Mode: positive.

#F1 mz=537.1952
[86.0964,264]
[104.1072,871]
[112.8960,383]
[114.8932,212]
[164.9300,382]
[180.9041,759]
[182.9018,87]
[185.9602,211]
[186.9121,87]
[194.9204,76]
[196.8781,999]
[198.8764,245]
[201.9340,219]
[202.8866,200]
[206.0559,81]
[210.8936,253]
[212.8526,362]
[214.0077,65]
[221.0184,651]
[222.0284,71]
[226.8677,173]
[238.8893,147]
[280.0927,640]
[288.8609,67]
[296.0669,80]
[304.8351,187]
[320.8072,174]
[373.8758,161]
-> The ion is C16H40N2NaO12P2+. This ion alone may not settle the call. Much of the strong signal is not assigned to this ion. Eluted at 0.3 min.

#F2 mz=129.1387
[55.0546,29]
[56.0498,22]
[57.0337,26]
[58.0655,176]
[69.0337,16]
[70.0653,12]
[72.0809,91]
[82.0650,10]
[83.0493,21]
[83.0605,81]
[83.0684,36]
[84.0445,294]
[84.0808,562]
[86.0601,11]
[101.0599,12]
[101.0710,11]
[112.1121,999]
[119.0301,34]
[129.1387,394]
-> Neutral losses: NH3 to 112.1121, C2H7N to 84.0808. C7H17N2+; most likely C7H16N2 as [M+H]+. No structure assigned. Estimated probability 0.89. Eluted at 0.4 min.
Candidates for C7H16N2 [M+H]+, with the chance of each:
  0.28 3-pyrrolidin-1-ylpropan-1-amine, NCCCN1CCCC1
  0.04 3-(butylideneamino)propan-1-amine, CCCC=NCCCN
  0.68 other

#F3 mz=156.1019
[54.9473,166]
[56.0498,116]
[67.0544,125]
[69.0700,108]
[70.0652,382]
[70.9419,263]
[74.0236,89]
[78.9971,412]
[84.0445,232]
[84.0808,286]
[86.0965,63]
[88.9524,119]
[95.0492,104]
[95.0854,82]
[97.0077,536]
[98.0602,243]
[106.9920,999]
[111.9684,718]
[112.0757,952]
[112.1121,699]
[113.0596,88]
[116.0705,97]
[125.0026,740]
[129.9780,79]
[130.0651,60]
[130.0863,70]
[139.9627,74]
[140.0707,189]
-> Neutral losses: CO2 to 112.1121. The ion is C8H14NO2+. Much of the strong signal is not assigned to this ion. Eluted at 1.7 min.

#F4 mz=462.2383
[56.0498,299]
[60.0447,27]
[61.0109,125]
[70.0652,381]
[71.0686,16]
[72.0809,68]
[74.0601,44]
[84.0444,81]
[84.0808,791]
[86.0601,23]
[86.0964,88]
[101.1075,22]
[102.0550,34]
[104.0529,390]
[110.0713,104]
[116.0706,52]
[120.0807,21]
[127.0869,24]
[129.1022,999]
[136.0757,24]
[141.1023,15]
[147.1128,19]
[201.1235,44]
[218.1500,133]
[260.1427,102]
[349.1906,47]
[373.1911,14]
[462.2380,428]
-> Fragments with one fitting formula: 129.1022 C6H13N2O+, 110.0713 C5H8N3+, 86.0964 C5H12N+, 84.0808 C5H10N+, 84.0444 C4H6NO+, 72.0809 C4H10N+, 70.0652 C4H8N+, 56.0498 C3H6N+. Possible markers: 84.0808 (lysine or pipecolate immonium), 70.0652 (proline immonium). Formula: undetermined. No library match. Eluted at 2.3 min.

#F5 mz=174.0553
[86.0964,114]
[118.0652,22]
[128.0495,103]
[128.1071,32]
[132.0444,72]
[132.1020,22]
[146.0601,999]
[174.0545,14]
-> Neutral losses: CO to 146.0601, CH2O2 to 128.0495. C10H8NO2+; most likely C10H7NO2 as [M+H]+. No structure assigned. Estimated probability 0.70. Eluted at 2.4 min.
Candidates, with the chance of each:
  0.09 N-Phenylmaleimide, O=C1C=CC(=O)N1c1ccccc1 as [M+H]+
  0.06 (2-oxo-2,3-dihydro-1H-indol-3-yl)acetic acid, O=C(O)CC1C(O)=Nc2ccccc21 as [M+H-H2O]+
  0.85 other

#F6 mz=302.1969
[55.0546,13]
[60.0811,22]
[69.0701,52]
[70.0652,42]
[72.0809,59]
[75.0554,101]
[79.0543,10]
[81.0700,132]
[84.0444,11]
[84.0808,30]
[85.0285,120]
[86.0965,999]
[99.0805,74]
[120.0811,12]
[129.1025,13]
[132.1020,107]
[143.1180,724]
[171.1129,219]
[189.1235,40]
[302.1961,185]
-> Tentative composition C15H28NO5+. This scan alone may not settle the call. Estimated probability 0.82. Eluted at 2.4 min.
Candidates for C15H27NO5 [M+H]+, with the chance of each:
  0.09 CC1CCCC(CC(=O)OC(CC(=O)[O-])C[N+](C)(C)C)O1 (in silico)
  0.91 other

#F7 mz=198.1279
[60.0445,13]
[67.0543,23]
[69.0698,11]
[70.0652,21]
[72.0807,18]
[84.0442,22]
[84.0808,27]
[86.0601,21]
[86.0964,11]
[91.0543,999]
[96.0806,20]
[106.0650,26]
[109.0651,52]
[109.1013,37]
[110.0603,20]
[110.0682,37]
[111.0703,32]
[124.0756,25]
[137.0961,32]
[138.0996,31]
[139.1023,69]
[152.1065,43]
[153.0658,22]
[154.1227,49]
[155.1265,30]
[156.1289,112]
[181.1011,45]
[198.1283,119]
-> The ion is C14H16N+. Class: Benzene and substituted derivatives. This scan alone may not settle the call. Estimated probability 0.96. Eluted at 2.5 min.

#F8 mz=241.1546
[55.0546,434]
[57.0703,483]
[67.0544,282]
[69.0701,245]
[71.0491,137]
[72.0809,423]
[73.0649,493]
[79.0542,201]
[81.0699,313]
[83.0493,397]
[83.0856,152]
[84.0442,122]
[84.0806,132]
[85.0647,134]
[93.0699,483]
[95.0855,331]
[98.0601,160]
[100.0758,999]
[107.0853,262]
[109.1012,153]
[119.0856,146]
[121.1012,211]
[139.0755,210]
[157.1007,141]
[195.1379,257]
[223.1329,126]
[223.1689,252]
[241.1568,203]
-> Tentative composition C12H21N2O3+. Estimated probability 0.88. Eluted at 2.7 min.

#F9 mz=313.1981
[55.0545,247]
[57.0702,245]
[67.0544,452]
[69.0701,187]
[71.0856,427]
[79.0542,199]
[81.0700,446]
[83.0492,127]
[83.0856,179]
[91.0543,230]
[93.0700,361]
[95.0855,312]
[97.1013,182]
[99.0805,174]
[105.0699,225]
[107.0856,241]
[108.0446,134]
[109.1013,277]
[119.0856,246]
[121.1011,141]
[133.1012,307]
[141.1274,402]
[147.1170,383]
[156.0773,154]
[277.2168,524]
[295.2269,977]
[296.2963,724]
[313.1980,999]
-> Fragments with one fitting formula: 147.1170 C11H15+, 141.1274 C9H17O+, 133.1012 C10H13+, 95.0855 C7H11+, 93.0700 C7H9+, 81.0700 C6H9+, 71.0856 C5H11+, 67.0544 C5H7+. Formula: undetermined. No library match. Eluted at 2.8 min.

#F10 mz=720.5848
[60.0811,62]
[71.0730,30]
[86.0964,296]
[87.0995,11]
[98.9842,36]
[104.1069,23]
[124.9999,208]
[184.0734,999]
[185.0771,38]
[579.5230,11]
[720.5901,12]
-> Fragments with one fitting formula: 86.0964 C5H12N+, 60.0811 C3H10N+. Formula: undetermined. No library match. Eluted at 4.0 min.

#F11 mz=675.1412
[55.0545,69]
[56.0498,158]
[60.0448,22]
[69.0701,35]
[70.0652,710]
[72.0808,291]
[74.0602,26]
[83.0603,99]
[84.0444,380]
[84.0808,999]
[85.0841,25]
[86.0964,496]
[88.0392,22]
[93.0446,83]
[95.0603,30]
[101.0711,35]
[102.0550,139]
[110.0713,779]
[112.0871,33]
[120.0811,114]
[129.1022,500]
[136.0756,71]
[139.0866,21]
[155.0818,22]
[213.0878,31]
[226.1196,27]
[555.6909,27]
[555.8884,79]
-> Fragments with one fitting formula: 129.1022 C6H13N2O+, 110.0713 C5H8N3+, 86.0964 C5H12N+, 84.0808 C5H10N+, 84.0444 C4H6NO+, 72.0808 C4H10N+, 70.0652 C4H8N+, 56.0498 C3H6N+. Possible markers: 110.0713 (histidine immonium), 86.0964 (leucine or isoleucine immonium), 84.0808 (lysine or pipecolate immonium). Tentative formulas, best first: C28H27N4O16+ 0.36. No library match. Eluted at 6.1 min.

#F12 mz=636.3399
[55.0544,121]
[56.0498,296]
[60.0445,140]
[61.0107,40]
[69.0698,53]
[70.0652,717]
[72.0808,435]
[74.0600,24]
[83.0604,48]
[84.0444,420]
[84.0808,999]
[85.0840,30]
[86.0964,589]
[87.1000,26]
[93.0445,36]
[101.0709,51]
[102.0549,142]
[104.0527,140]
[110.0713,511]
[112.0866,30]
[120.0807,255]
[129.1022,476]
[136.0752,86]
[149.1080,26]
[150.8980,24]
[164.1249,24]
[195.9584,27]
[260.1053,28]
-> Fragments with one fitting formula: 129.1022 C6H13N2O+, 110.0713 C5H8N3+, 86.0964 C5H12N+, 84.0808 C5H10N+, 84.0444 C4H6NO+, 72.0808 C4H10N+, 70.0652 C4H8N+, 56.0498 C3H6N+. Possible markers: 110.0713 (histidine immonium), 86.0964 (leucine or isoleucine immonium), 84.0808 (lysine or pipecolate immonium). Formula: undetermined. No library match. Eluted at 6.1 min.

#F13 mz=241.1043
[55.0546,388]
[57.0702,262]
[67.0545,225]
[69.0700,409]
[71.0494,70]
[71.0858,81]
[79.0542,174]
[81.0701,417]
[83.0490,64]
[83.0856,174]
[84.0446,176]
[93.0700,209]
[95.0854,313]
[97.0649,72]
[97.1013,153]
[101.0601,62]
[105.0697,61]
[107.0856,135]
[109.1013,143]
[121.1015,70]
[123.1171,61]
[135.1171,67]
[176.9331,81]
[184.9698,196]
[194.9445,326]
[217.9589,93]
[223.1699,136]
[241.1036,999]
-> Tentative composition C10H18NaO5+. Estimated probability 0.71. Eluted at 7.2 min.

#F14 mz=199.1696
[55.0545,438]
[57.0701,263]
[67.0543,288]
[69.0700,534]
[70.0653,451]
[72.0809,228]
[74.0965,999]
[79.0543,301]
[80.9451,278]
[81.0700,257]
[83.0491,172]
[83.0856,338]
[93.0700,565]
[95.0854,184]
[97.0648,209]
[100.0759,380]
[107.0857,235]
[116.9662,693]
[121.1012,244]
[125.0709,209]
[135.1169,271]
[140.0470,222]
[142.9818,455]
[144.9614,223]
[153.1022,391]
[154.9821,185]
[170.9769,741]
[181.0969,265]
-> Fragments with one fitting formula: 97.0648 C6H9O+, 95.0854 C7H11+, 83.0856 C6H11+, 81.0700 C6H9+, 69.0700 C5H9+, 67.0543 C5H7+, 57.0701 C4H9+, 55.0545 C4H7+. Formula: undetermined. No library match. Eluted at 7.5 min.

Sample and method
Source: Mus musculus
Acquired on: Q Exactive
This injection: setting: 2.5 cm from anus; treatment: Trypanosoma cruzi infection; time: 12 days post infection; material: large intestine tissue; health: Chagas disease; method: reverse phase C8, positive ESI, Q Exactive Plus, ddMS2
Project: Mice GIMap Large-Intestine Positive
Repository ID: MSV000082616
